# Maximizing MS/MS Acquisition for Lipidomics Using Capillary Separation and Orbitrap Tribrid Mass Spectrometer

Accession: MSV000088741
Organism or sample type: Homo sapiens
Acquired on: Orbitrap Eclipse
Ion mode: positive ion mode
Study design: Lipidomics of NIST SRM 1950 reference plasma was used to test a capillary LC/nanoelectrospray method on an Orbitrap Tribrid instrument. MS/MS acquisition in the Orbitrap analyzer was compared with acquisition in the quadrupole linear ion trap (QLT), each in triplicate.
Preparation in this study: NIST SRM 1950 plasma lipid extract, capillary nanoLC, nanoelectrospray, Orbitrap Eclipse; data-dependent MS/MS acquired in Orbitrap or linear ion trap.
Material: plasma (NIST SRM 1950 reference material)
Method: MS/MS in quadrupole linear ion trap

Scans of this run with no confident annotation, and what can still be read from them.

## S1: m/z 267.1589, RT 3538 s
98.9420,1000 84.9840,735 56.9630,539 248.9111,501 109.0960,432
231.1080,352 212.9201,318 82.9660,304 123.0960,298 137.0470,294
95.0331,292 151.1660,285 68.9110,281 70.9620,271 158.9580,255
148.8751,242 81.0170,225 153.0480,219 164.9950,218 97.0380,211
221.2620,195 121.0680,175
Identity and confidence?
Best ion formula, uncertain: C15H23O4+. Much of the strong signal is not assigned to this ion.

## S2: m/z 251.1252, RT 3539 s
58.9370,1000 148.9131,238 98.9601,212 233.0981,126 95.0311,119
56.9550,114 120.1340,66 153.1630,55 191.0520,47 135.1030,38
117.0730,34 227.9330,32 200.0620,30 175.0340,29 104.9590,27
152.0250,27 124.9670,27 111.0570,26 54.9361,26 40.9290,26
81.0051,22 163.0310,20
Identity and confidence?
Best ion formula, uncertain: C12H20NaO4+. Another ion of the same compound would help confirm this. Much of the strong signal is not assigned to this ion.

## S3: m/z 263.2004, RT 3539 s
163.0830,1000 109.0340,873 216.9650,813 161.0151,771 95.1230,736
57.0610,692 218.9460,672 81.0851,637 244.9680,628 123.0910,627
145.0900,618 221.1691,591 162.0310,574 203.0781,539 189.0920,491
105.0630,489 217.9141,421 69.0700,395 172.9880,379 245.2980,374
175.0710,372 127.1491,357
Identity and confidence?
Best ion formula, uncertain: C17H27O2+. Much of the strong signal is not assigned to this ion.

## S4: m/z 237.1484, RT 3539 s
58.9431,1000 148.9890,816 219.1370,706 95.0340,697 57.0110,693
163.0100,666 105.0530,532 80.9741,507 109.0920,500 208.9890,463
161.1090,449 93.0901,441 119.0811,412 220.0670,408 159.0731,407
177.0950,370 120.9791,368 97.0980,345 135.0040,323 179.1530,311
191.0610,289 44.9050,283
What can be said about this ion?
Best ion formula, uncertain: C14H21O3+. Much of the strong signal is not assigned to this ion.

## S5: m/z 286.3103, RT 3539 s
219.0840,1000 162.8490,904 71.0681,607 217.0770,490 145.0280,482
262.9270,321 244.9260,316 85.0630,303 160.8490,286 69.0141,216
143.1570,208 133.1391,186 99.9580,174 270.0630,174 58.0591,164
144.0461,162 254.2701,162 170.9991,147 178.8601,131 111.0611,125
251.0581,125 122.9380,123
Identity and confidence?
Best ion formula, uncertain: C18H40NO+. Much of the strong signal is not assigned to this ion.

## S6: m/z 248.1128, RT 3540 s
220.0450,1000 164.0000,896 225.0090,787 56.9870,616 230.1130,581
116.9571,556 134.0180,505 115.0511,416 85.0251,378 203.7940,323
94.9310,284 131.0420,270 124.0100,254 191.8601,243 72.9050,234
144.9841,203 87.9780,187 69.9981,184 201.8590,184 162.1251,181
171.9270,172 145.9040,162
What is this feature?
Best ion formula, uncertain: C10H18NO6+. Much of the strong signal is not assigned to this ion.

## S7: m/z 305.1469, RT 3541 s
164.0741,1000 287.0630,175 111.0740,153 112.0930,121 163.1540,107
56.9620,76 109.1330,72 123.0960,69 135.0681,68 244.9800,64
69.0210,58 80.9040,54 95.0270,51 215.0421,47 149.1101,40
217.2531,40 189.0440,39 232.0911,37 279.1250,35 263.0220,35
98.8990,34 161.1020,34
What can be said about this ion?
Best ion formula, uncertain: C14H22N2NaO4+. Another ion of the same compound would help confirm this. Much of the strong signal is not assigned to this ion.

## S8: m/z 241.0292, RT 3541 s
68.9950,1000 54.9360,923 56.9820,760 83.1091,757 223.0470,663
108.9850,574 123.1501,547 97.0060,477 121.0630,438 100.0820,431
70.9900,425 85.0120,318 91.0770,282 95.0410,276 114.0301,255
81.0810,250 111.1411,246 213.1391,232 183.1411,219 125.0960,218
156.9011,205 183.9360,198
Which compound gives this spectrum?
Formula: undetermined. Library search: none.

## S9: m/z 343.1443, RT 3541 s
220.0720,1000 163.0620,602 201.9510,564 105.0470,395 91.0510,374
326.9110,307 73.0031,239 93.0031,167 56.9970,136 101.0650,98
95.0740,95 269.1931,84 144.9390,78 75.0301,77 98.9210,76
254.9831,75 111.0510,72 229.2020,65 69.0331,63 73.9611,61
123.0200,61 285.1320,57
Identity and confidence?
Formula: undetermined. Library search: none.

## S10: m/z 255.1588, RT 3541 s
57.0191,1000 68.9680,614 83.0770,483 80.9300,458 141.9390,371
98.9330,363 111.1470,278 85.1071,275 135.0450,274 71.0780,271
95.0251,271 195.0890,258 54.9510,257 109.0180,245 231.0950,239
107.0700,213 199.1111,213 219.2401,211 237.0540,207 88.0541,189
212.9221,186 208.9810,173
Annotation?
Formula: undetermined. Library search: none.

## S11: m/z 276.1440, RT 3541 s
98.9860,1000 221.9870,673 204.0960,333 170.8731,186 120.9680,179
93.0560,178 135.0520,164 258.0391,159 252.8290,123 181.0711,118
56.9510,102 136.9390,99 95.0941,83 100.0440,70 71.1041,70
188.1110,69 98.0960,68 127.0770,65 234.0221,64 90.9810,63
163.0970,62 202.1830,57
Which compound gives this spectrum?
Formula: undetermined. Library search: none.

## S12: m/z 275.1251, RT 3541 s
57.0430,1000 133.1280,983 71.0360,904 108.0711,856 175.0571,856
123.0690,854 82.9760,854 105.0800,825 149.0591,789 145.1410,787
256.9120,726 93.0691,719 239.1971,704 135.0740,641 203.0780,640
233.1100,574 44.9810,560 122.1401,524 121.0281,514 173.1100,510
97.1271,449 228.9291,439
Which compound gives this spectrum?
Formula: undetermined. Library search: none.

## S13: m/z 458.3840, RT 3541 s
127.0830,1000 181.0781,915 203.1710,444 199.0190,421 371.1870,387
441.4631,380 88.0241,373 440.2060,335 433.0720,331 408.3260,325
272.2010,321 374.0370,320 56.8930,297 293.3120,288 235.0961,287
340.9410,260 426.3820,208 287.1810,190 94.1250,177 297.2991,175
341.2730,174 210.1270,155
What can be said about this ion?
Formula: undetermined. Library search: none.

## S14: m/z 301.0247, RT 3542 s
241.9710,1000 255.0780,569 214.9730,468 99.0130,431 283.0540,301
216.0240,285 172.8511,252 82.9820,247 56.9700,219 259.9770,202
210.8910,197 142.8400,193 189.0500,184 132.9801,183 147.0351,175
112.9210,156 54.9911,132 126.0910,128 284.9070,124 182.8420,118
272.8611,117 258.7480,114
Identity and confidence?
Formula: undetermined. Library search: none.

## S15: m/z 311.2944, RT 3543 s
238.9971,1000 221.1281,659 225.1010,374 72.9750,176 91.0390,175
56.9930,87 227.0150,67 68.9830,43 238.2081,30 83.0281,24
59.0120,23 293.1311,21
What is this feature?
Best ion formula, uncertain: C20H39O2+. Much of the strong signal is not assigned to this ion.
